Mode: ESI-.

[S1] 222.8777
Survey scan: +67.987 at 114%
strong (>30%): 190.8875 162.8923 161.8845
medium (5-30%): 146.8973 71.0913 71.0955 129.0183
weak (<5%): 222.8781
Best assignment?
Reads as inorganic or metal-containing ion. Estimated probability 0.80. Retention 2147 s. CE 21.5.

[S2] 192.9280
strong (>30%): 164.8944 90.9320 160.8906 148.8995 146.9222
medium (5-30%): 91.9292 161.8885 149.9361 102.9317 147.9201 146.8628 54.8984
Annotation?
Reads as inorganic or metal-containing ion. Estimated probability 0.80. The spectrum may be mixed. Retention 2147 s. CE 21.5.

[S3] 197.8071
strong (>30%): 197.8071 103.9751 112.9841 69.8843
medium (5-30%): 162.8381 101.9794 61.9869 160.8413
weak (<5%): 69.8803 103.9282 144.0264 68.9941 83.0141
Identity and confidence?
Reads as inorganic or metal-containing ion. Estimated probability 0.80. The spectrum may be mixed. Retention 2148 s. CE 21.5.

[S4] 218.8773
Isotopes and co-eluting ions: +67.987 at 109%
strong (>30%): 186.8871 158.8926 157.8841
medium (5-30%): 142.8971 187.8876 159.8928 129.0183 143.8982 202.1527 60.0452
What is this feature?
Reads as inorganic or metal-containing ion. Estimated probability 0.80. Retention 2148 s. CE 21.5.

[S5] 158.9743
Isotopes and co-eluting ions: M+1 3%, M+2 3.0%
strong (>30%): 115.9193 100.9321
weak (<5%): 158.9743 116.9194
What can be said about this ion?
Reads as inorganic or metal-containing ion. Estimated probability 0.80. Retention 2149 s. CE 21.5.

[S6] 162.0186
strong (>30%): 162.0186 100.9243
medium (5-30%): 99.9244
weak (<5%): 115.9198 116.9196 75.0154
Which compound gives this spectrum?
Reads as inorganic or metal-containing ion. Estimated probability 0.65. The spectrum may be mixed. Retention 2149 s. CE 21.5.

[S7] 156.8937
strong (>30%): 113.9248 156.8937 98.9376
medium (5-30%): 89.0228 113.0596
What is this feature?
Reads as inorganic or metal-containing ion. Estimated probability 0.80. The spectrum may be mixed. Retention 2150 s. CE 21.5.

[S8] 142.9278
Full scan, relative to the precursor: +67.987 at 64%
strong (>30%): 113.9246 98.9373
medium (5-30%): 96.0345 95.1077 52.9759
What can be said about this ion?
Reads as inorganic or metal-containing ion. Estimated probability 0.65. Retention 2151 s. CE 21.5.

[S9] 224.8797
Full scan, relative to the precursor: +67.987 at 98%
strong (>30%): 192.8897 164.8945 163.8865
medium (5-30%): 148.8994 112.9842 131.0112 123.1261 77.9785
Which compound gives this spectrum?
Reads as inorganic or metal-containing ion. Estimated probability 0.80. Retention 2151 s. CE 21.5.

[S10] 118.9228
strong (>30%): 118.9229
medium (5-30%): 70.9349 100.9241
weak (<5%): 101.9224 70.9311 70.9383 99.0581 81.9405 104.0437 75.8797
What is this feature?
Reads as inorganic or metal-containing ion. Estimated probability 0.80. The spectrum may be mixed. Retention 2151 s. CE 21.5.

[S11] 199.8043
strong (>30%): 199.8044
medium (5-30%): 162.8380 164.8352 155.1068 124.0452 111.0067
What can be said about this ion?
Reads as inorganic or metal-containing ion. This scan alone may not settle the call. Estimated probability 0.78. Retention 2152 s. CE 21.5.

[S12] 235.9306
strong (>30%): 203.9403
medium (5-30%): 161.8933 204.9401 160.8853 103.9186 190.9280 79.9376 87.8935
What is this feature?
Reads as inorganic or metal-containing ion. Estimated probability 0.80. The spectrum may be mixed. Retention 2153 s. CE 21.5.

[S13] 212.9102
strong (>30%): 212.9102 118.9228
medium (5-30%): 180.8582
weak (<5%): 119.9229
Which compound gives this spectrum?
Reads as inorganic or metal-containing ion. Estimated probability 0.80. Retention 2153 s. CE 21.5.

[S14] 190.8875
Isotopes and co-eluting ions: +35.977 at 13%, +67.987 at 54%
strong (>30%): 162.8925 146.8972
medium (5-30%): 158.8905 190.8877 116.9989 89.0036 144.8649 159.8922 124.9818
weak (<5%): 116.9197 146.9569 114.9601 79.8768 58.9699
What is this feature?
Reads as inorganic or metal-containing ion. Estimated probability 0.80. Retention 2154 s. CE 21.5.

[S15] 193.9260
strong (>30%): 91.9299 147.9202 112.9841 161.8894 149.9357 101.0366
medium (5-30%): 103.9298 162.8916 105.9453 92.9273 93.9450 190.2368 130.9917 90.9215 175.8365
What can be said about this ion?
Reads as inorganic or metal-containing ion. Estimated probability 0.80. The spectrum may be mixed. Retention 2155 s. CE 21.5.

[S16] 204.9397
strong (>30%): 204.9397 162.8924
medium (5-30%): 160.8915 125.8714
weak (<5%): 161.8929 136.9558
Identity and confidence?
Reads as inorganic or metal-containing ion. This scan alone may not settle the call. Estimated probability 0.78. Retention 2155 s. CE 21.5.

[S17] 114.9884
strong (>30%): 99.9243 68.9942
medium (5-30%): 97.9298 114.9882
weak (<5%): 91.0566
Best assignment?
Reads as inorganic or metal-containing ion. This scan alone may not settle the call. Estimated probability 0.78. The spectrum may be mixed. Retention 2156 s. CE 21.5.

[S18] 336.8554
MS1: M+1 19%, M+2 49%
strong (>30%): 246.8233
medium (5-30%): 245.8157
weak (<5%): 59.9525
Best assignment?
Reads as inorganic or metal-containing ion. Estimated probability 0.65. Retention 2156 s. CE 21.5.

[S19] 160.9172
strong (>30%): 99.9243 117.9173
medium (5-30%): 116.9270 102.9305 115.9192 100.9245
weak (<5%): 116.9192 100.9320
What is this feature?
Reads as inorganic or metal-containing ion. Estimated probability 0.80. The spectrum may be mixed. Retention 2157 s. CE 21.5.

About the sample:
Organism: Solanum lycopersicum
Mass spectrometer: Thermo Q Exactive Plus Orbitrap
Study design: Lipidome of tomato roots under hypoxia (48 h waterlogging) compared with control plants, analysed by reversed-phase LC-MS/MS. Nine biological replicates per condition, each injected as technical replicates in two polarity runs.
Strain: Moneymaker
Extract: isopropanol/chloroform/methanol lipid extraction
Material: roots
Treatment: hypoxia (48 h waterlogging)
Method: C30 reversed phase, negative mode
Project: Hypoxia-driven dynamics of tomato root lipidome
